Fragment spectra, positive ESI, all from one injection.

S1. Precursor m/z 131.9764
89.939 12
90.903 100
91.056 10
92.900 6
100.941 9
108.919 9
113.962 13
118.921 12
Likely inorganic or metal-containing ion. Estimated probability 0.65. Elutes at 182 s.

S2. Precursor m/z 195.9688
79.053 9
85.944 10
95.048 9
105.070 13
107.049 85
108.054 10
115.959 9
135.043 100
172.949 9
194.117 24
No annotation. Elutes at 204 s.

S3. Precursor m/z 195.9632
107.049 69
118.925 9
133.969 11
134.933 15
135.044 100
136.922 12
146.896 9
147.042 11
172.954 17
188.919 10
Unassigned. Elutes at 70 s.

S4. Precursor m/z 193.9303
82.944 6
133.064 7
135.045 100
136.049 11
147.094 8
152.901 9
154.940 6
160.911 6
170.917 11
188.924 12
Likely inorganic or metal-containing ion. Estimated probability 0.65. Elutes at 90 s.

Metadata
Mass spectrometer: maXis
Study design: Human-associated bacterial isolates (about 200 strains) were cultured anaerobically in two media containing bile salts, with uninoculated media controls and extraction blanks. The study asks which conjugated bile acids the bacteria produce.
This injection: method: polar C18 reverse phase, positive ESI, maXis Q-ToF; run type: blank
Title: Human-associated bacteria cultured with bile acids
Keywords: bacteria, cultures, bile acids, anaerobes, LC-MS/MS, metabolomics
